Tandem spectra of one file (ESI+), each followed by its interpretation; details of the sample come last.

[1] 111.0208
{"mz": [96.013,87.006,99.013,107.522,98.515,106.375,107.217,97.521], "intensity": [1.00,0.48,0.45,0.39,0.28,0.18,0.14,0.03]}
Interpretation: Best ion formula, uncertain: C2H8O3P+. This scan alone may not settle the call. Some main peaks are unassigned, so the spectrum may be mixed. RT 7.4 min.

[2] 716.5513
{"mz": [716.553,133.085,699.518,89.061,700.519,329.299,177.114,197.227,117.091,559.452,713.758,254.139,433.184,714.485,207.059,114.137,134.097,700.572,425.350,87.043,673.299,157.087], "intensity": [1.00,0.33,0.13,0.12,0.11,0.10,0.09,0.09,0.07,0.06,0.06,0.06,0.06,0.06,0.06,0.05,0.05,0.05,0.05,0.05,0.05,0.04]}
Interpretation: Best ion formula, uncertain: C36H78NO12+. RT 7.5 min.

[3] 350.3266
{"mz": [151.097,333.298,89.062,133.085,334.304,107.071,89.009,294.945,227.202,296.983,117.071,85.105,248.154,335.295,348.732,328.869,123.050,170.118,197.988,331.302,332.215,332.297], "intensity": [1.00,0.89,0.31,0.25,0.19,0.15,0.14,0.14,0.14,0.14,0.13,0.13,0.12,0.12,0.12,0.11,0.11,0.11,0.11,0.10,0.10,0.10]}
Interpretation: [M+NH4]+ of C19H40O4; a weak lead is 2-[2-(2-tridecoxyethoxy)ethoxy]ethanol, CCCCCCCCCCCCCOCCOCCOCCO or something close to it. RT 7.3 min.

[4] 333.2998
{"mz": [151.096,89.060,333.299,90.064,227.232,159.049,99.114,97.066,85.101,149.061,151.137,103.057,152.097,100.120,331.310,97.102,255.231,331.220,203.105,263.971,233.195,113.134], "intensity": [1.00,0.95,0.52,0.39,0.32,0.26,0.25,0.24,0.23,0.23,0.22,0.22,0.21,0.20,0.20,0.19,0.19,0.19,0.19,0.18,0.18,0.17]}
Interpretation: Ion C19H41O4+, likely [M+H]+ of C19H40O4; structure open. Some main peaks are unassigned, so the spectrum may be mixed. RT 7.3 min.

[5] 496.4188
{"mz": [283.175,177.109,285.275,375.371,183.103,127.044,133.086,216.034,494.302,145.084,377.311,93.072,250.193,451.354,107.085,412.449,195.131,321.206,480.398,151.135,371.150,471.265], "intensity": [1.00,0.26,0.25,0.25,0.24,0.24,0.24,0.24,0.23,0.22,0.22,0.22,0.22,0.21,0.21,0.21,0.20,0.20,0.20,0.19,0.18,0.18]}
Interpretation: Best ion formula, uncertain: C26H58NO7+. This scan alone may not settle the call. RT 7.5 min.

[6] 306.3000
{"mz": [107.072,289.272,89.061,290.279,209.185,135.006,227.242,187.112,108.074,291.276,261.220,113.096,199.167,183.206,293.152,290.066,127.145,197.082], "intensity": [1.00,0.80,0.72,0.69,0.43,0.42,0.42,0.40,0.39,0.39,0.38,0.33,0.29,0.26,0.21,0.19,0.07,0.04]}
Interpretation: Best ion formula, uncertain: C17H40NO3+. This ion alone may not settle the call. Some main peaks are unassigned, so the spectrum may be mixed. RT 7.3 min.

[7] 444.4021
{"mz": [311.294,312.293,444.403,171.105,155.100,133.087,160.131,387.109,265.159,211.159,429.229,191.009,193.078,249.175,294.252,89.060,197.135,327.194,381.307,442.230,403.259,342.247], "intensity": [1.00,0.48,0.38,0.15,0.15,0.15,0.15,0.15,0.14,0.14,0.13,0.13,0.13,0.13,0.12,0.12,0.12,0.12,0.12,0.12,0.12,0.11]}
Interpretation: Low-mass fragments fit 89.060 C4H9O2+. RT 7.4 min.

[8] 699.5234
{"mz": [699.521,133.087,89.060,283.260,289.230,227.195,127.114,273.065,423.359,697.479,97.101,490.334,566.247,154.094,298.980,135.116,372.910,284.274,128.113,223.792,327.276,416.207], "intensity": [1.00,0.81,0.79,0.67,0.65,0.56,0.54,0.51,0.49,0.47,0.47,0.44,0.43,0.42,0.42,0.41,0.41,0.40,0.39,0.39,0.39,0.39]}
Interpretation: Best ion formula, uncertain: C36H75O12+. This ion alone may not settle the call. Some main peaks are unassigned, so the spectrum may be mixed. RT 7.5 min.

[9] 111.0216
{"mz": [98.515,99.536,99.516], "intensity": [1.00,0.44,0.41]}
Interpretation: Best ion formula, uncertain: C2H8O3P+. This scan alone may not settle the call. Some main peaks are unassigned, so the spectrum may be mixed. RT 7.4 min.

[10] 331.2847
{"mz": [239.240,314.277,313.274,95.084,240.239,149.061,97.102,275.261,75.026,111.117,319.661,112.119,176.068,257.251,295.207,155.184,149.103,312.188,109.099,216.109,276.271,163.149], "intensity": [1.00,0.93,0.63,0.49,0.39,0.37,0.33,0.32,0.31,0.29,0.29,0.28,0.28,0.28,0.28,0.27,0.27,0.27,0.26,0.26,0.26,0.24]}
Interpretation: Ion formula C19H39O4+; adduct and structure open. Some main peaks are unassigned, so the spectrum may be mixed. RT 7.4 min.

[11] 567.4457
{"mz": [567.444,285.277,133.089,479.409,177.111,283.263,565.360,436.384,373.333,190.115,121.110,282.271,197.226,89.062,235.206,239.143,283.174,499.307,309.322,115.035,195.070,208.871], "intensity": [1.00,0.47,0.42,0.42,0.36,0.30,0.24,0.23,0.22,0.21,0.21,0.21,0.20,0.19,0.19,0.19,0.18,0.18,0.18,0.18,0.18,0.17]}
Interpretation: Best ion formula, uncertain: C30H63O9+. RT 7.5 min.

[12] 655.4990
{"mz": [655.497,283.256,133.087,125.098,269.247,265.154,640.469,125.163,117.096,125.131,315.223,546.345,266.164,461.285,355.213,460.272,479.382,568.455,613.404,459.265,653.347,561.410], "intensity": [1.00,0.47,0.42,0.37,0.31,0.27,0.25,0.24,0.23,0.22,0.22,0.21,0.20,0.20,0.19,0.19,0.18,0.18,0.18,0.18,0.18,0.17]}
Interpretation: Best ion formula, uncertain: C34H71O11+. This scan alone may not settle the call. Some main peaks are unassigned, so the spectrum may be mixed. RT 7.5 min.

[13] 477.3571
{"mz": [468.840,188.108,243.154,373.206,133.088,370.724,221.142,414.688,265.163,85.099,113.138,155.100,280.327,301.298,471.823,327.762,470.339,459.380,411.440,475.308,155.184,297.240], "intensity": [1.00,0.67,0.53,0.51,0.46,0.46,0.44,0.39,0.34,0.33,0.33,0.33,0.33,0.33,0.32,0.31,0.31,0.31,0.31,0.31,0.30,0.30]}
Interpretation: Best ion formula, uncertain: C29H49O5+. This scan alone may not settle the call. Some main peaks are unassigned, so the spectrum may be mixed. RT 7.4 min.

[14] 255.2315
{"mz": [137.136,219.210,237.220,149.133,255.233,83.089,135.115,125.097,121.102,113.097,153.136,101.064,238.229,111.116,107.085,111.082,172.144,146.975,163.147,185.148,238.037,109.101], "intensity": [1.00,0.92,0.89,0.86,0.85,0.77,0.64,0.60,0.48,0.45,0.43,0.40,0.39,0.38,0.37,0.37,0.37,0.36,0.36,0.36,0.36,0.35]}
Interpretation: Ion formula C16H31O2+; adduct and structure open. Some main peaks are unassigned, so the spectrum may be mixed. RT 7.4 min.

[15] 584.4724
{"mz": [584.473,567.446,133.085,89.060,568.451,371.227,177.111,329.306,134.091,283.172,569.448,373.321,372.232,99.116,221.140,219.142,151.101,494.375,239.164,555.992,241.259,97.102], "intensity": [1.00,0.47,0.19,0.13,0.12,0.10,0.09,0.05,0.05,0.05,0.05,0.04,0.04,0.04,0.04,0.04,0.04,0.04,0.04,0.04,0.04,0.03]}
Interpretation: [M+NH4]+ of C30H62O9; probably CCCCCCCCCCCCCCOCCOCCOCCOCCOCCOCCOCCOCCO or a near isomer. (p = 0.71). RT 7.5 min.
Structure candidates for C30H62O9 [M+NH4]+, most likely first: CCCCCCCCCCCCCCOCCOCCOCCOCCOCCOCCOCCOCCO: 0.71; not listed: 0.29
Fragment ions: 584.473 C30H66NO9+ (precursor); 567.446 C30H63O9+ (NH3 lost); 371.227 C16H35O9+; 283.172 C12H27O7+; 239.164 C14H23O3+; 177.111 C8H17O4+; 133.085 C6H13O3+; 99.116 C7H15+; 97.102 C7H13+; 89.060 C4H9O2+

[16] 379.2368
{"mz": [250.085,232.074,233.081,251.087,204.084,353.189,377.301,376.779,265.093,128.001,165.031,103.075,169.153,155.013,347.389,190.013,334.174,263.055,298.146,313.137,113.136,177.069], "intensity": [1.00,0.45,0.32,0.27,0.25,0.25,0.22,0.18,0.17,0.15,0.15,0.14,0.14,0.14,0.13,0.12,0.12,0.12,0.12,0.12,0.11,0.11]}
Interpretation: [M+NH4]+ of C24H27NO2; best candidate, uncertain: Octocrylene, CCCCC(CC)COC(=O)C(C#N)=C(c1ccccc1)c1ccccc1. Some main peaks are unassigned, so the spectrum may be mixed. RT 7.5 min.

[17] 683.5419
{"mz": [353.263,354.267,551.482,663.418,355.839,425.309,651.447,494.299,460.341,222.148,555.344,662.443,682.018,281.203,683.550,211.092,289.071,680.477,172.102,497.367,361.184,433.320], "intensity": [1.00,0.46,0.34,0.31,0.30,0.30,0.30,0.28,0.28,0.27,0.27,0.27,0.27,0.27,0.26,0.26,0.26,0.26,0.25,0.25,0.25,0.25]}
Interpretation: Ion formula C38H76NaO8+; adduct and structure open. This ion alone may not settle the call. Some main peaks are unassigned, so the spectrum may be mixed. RT 7.5 min.

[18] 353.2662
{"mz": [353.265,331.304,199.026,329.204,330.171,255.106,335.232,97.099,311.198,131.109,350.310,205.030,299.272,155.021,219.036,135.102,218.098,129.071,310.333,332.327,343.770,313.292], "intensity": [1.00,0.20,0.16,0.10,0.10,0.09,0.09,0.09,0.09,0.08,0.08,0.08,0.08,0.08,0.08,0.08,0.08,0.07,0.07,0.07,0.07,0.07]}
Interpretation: Ion formula C19H38NaO4+; adduct and structure open. This ion alone may not settle the call. RT 7.4 min.

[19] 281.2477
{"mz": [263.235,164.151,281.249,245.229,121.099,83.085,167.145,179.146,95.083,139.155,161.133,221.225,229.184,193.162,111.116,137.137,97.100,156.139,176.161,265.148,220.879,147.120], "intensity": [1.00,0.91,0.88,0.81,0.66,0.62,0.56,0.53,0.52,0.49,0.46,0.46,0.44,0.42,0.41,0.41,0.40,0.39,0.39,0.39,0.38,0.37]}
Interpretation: Ion formula C18H33O2+; adduct and structure open. Some main peaks are unassigned, so the spectrum may be mixed. RT 7.6 min.

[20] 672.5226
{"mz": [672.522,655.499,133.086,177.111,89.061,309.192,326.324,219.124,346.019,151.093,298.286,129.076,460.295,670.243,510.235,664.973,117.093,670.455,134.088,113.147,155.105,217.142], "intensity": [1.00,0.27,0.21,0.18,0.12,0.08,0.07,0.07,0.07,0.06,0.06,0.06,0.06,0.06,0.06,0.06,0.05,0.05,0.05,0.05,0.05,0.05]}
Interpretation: Best ion formula, uncertain: C34H74NO11+. This scan alone may not settle the call. RT 7.5 min.

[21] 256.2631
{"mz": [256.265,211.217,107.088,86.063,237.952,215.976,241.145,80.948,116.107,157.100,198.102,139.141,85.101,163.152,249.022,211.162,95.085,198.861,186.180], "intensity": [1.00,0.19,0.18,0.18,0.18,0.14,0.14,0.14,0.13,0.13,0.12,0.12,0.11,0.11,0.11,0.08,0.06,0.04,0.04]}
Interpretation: Best ion formula, uncertain: C16H34NO+. This scan alone may not settle the call. Some main peaks are unassigned, so the spectrum may be mixed. RT 7.3 min.

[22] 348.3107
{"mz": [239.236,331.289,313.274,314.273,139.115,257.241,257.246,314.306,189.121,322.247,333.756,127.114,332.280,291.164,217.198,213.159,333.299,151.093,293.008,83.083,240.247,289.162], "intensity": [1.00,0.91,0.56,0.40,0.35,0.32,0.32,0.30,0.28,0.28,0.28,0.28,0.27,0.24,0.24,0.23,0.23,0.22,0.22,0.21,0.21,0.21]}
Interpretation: Best ion formula, uncertain: C19H42NO4+. Some main peaks are unassigned, so the spectrum may be mixed. RT 7.5 min.

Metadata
Species: Homo sapiens
MS platform: maXis
Time: week 5.5
Clinical group: healthy
Method: C18 positive ESI, maXis Q-TOF
Material: skin swab, Foot
Treatment: common beauty products applied
Data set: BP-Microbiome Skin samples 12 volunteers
